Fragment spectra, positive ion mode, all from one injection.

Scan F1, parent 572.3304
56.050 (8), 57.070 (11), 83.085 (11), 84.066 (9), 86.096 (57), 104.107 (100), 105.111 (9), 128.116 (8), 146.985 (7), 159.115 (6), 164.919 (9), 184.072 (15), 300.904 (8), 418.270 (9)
Low-mass fragments fit 104.107 C5H14NO+, 86.096 C5H12N+, 83.085 C6H11+, 57.070 C4H9+, 56.050 C3H6N+. Commonly read as 104.107 (choline), though other structures fit. It comes off at 171 s.

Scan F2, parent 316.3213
56.050 (16, C3H6N+), 57.070 (30, C4H9+), 68.058 (13), 69.069 (14, C5H9+), 70.073 (13), 71.085 (14, C5H11+), 74.060 (100, C3H8NO+), 81.070 (22, C6H9+), 84.959 (14), 107.086 (15, C8H11+), 109.076 (13), 123.116 (20, C9H15+), 169.100 (18), 185.129 (16)
Tentative composition C19H42NO2+. Confidence 0.58. It comes off at 181 s.
Structure candidates, most likely first: 1-O-hexadecyl-2-amino-glycerol, CCCCCCCCCCCCCCCCOCC(N)CO as [M+H]+, p=0.13; pristanate, CC(C)CCCC(C)CCCC(C)CCCC(C)C(=O)O as [M+NH4]+, p=0.04; other, p=0.83

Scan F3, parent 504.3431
60.081 (24, C3H10N+), 86.096 (29, C5H12N+), 94.027 (16), 103.038 (20, C4H7O3+), 104.106 (100, C5H14NO+), 184.072 (14), 270.155 (14), 282.154 (14), 324.200 (17), 391.812 (20), 445.268 (78, C21H43NaO6P+ loss of C3H9N), 446.269 (33), 447.272 (21), 504.339 (58, precursor)
A weak lead: LPC O-16:0, C24H52NO6P, [M+Na]+. Confidence 0.58. It comes off at 166 s.

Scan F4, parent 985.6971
86.097 (2, C5H12N+), 104.107 (25, C5H14NO+), 445.270 (7), 504.342 (57), 505.345 (12), 585.462 (2), 985.696 (100, precursor)
Tentative composition C48H104N2NaO12P2+. Class: Glycerophospholipids. Confidence 0.84. It comes off at 174 s.

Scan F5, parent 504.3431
60.081 (21, C3H10N+), 70.064 (10, C4H8N+), 73.064 (12, C4H9O+), 86.096 (66, C5H12N+), 93.069 (12, C7H9+), 104.106 (100, C5H14NO+), 146.981 (19, C2H5NaO4P+), 147.078 (12), 161.094 (11), 171.017 (10), 215.094 (11), 281.154 (24), 445.264 (21), 459.354 (10)
A weak lead: LPC O-16:0, C24H52NO6P, [M+Na]+. Confidence 0.58. It comes off at 166 s.

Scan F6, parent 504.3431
58.065 (8, C3H8N+), 80.056 (9), 86.095 (8), 95.047 (9, C4H8NaO+), 99.046 (9), 104.106 (100, C5H14NO+), 105.111 (12), 184.072 (11), 323.200 (8), 389.088 (7), 419.320 (9), 445.267 (81, C21H43NaO6P+ loss of C3H9N), 446.272 (27), 504.341 (29, precursor)
A weak lead: LPC O-16:0, C24H52NO6P, [M+Na]+. Confidence 0.58. It comes off at 164 s.

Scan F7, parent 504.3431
60.080 (77, C3H10N+), 67.040 (28), 70.065 (25, C4H8N+), 71.072 (43), 73.029 (25), 79.053 (25, C6H7+), 86.096 (100, C5H12N+), 103.040 (39), 104.107 (94, C5H14NO+), 105.110 (35), 124.998 (69), 134.096 (43, C9H12N+), 147.082 (38), 167.086 (28, C13H11+)
A weak lead: LPC O-16:0, C24H52NO6P, [M+Na]+. A better scan would help confirm this. Confidence 0.54. It comes off at 165 s.

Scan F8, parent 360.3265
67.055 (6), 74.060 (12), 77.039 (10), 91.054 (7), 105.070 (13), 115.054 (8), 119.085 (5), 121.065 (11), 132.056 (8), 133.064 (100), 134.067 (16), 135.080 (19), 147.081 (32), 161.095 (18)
Low-mass fragments fit 121.065 C8H9O+, 119.085 C9H11+, 115.054 C9H7+, 105.070 C8H9+, 91.054 C7H7+, 77.039 C6H5+, 74.060 C3H8NO+. It comes off at 183 s.

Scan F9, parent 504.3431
58.073 (15), 60.081 (19, C3H10N+), 83.084 (9), 86.097 (67, C5H12N+), 99.041 (14, C3H8NaO2+), 104.107 (100, C5H14NO+), 123.042 (10), 132.101 (16, C6H14NO2+), 148.083 (18), 168.078 (10), 173.005 (12), 184.074 (27), 204.105 (14), 282.155 (13)
A weak lead: LPC O-16:0, C24H52NO6P, [M+Na]+. A better scan would help confirm this. Confidence 0.54. It comes off at 165 s.

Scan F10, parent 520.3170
60.081 (15, C3H10N+), 69.071 (5), 71.073 (5), 86.096 (55, C5H12N+), 87.099 (5), 104.107 (100, C5H14NO+), 105.111 (10), 124.999 (18), 184.073 (86), 185.076 (5)
A weak lead: LPC O-16:0, C24H52NO6P, [M+K]+. Another ion of the same compound would help confirm this. Confidence 0.68. It comes off at 179 s.

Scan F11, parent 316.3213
55.055 (9, C4H7+), 57.070 (57, C4H9+), 71.084 (20, C5H11+), 74.059 (100, C3H8NO+), 91.053 (11), 105.069 (32), 117.070 (15), 123.115 (10), 132.087 (10), 145.090 (10), 157.066 (9), 173.130 (10), 182.112 (9), 211.145 (8)
Tentative composition C19H42NO2+. Confidence 0.61. It comes off at 177 s.
Structure candidates for C19H41NO2 [M+H]+, most likely first: 1-O-hexadecyl-2-amino-glycerol, CCCCCCCCCCCCCCCCOCC(N)CO, p=0.09; 1,3-bis(2-ethylhexoxy)propan-2-amine, CCCCC(CC)COCC(N)COCC(CC)CCCC, p=0.03; other, p=0.88

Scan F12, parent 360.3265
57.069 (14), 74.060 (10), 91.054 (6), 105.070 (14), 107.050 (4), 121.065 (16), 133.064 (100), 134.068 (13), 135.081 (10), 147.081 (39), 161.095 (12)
Low-mass fragments fit 135.081 C9H11O+, 121.065 C8H9O+, 105.070 C8H9+, 91.054 C7H7+, 74.060 C3H8NO+, 57.069 C4H9+. It comes off at 183 s.

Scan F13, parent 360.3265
57.070 (8, C4H9+), 74.061 (9, C3H8NO+), 95.085 (8, C7H11+), 118.086 (9), 121.065 (7, C8H9O+), 133.064 (79, C9H9O+), 134.067 (7), 135.080 (75, C9H11O+), 147.080 (37, C10H11O+), 148.083 (12), 161.096 (26, C11H13O+), 343.300 (15, C24H39O+ loss of NH3), 344.300 (8), 360.326 (100, precursor)
Tentative composition C24H42NO+. Confidence 0.67. It comes off at 181 s.

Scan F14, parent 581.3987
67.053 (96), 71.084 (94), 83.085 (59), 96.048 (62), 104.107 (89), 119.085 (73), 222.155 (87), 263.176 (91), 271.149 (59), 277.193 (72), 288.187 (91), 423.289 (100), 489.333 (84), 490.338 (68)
Low-mass fragments fit 119.085 C9H11+, 104.107 C5H14NO+, 83.085 C6H11+, 67.053 C5H7+. Commonly read as 104.107 (choline), though other structures fit. It comes off at 165 s.

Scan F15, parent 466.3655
55.054 (5, C4H7+), 58.066 (11), 59.073 (18), 60.081 (14, C3H10N+), 80.973 (6, H2O3P+), 85.028 (6, C4H5O2+), 89.059 (4), 90.993 (5), 109.004 (30, C2H6O3P+), 150.068 (100), 151.073 (5), 168.079 (21)
Tentative composition C24H53NO5P+. A better scan would help confirm this. Confidence 0.87. It comes off at 184 s.

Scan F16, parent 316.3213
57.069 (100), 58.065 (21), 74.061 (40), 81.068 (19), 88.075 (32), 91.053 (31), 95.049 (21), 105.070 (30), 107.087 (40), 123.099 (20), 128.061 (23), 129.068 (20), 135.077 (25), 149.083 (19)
Tentative composition C19H42NO2+. It comes off at 183 s.

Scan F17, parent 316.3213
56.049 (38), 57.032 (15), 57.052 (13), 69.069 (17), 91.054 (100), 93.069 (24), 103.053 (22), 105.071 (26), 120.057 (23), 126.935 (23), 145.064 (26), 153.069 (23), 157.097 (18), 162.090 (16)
Tentative composition C19H42NO2+. A better scan would help confirm this. It comes off at 183 s.

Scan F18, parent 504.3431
86.097 (30), 97.100 (13, C7H13+), 103.039 (25, C4H7O3+), 104.106 (100, C5H14NO+), 105.110 (10), 133.087 (17), 177.112 (10), 282.157 (9), 312.203 (10), 323.201 (10), 445.268 (58, C21H43NaO6P+ loss of C3H9N), 446.274 (14), 488.405 (16), 504.339 (32, precursor)
A weak lead: LPC O-16:0, C24H52NO6P, [M+Na]+. Confidence 0.58. It comes off at 165 s.

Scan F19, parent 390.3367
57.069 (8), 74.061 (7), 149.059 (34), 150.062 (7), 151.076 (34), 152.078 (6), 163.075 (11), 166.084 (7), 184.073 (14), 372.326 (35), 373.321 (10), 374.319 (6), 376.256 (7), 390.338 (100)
Precursor loses H2O to 372.326. Ranked ion formulas (unconfirmed): C25H44NO2+ 0.92. Top candidate: [M+H]+ of C25H43NO2. Under C25H44NO2+: main product ions: 372.326 C25H42NO+, 163.075 C10H11O2+, 151.076 C9H11O2+, 149.059 C9H9O2+. It comes off at 167 s.

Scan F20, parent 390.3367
70.065 (38, C4H8N+), 91.053 (26, C7H7+), 117.068 (43), 121.065 (47, C8H9O+), 133.066 (39), 148.076 (39), 149.060 (100, C9H9O2+), 151.075 (100, C9H11O2+), 152.074 (29), 153.073 (31), 163.075 (69, C10H11O2+), 177.090 (31, C11H13O2+), 184.079 (49), 191.145 (31)
Ion C25H44NO2+, likely [M+H]+ of C25H43NO2; structure open. Confidence 0.79. It comes off at 166 s.
Structure candidates for C25H43NO2 [M+H]+, most likely first: CCCCCCCCCCCCCCCCCNC(C(=O)O)c1ccccc1, p=0.17; other, p=0.83

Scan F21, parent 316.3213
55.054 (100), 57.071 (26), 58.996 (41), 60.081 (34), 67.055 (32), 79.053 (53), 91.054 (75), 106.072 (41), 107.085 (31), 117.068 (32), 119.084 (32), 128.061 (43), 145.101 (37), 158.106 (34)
Tentative composition C19H42NO2+. It comes off at 177 s.

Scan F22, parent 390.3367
58.041 (28), 60.044 (27), 62.981 (28), 67.054 (37, C5H7+), 91.054 (25, C7H7+), 93.070 (25, C7H9+), 98.984 (29), 103.054 (100, C8H7+), 107.071 (20), 117.069 (71, C9H9+), 121.064 (22, C8H9O+), 139.033 (27), 144.056 (30, C10H8O+•), 182.106 (22)
Tentative composition C25H44NO2+. Confidence 0.88. It comes off at 166 s.

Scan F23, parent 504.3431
56.050 (7, C3H6N+), 57.069 (12, C4H9+), 58.064 (4, C3H8N+), 60.081 (11, C3H10N+), 67.016 (6, C2H4NaO+), 69.069 (6, C5H9+), 71.072 (12), 71.086 (7, C5H11+), 86.096 (100, C5H12N+), 87.098 (8), 104.107 (91, C5H14NO+), 118.123 (4), 131.067 (4), 147.079 (6)
Likely the lipid LPC O-16:0 (C24H52NO6P, [M+Na]+). Confidence 0.72. It comes off at 168 s.

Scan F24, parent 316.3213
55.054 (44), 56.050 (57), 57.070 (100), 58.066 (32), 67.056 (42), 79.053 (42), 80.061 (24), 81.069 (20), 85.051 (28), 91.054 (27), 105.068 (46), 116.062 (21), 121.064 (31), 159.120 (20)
Tentative composition C19H42NO2+. It comes off at 180 s.

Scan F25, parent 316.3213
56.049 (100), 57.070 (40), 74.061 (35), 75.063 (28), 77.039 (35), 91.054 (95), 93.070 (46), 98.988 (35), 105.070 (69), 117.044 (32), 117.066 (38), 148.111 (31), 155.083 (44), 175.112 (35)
Tentative composition C19H42NO2+. It comes off at 182 s.

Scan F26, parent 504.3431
59.048 (25), 69.069 (16, C5H9+), 81.071 (24), 86.098 (59), 90.978 (18), 104.106 (100, C5H14NO+), 119.084 (24, C9H11+), 146.982 (38, C2H5NaO4P+), 147.080 (19, C10H11O+), 147.986 (20), 159.080 (14, C11H11O+), 163.111 (12, C11H15O+), 323.198 (20, C15H32O5P+), 445.271 (34)
A weak lead: LPC O-16:0, C24H52NO6P, [M+Na]+. Confidence 0.58. It comes off at 164 s.

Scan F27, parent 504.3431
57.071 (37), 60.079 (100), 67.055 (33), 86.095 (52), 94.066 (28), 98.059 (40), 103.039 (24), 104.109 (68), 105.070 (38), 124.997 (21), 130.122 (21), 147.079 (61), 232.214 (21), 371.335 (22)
Tentative composition C24H52NNaO6P+. A better scan would help confirm this. It comes off at 164 s.

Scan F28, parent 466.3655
89.060 (11), 149.132 (3, C11H17+), 150.067 (25), 168.078 (39, C5H15NO3P+), 184.073 (4), 199.147 (3, C15H19+), 220.159 (3), 233.117 (3), 263.236 (4), 325.272 (8), 355.079 (3), 448.355 (16, C24H51NO4P+ loss of H2O), 449.361 (3), 466.365 (100, precursor)
Ion C24H53NO5P+, likely [M+H]+ of C24H52NO5P; structure open. A better scan would help confirm this. Confidence 0.82. It comes off at 184 s.
Structure candidates for C24H52NO5P [M+H]+, most likely first: CCCCCCCCCCCCCCCCOCC(O)COP(=O)([O-])CC[N+](C)(C)C (in silico), p=0.17; other, p=0.83

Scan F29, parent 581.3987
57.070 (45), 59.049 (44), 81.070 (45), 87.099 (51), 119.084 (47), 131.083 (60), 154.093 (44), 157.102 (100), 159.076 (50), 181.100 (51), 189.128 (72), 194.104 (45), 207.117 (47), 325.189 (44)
Low-mass fragments fit 159.076 C6H11N2O3+, 119.084 C9H11+, 81.070 C6H9+, 59.049 C3H7O+, 57.070 C4H9+. It comes off at 165 s.

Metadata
Species: Tunicata
Mass spectrometer: 6545 Q-TOF LC/MS
Preparation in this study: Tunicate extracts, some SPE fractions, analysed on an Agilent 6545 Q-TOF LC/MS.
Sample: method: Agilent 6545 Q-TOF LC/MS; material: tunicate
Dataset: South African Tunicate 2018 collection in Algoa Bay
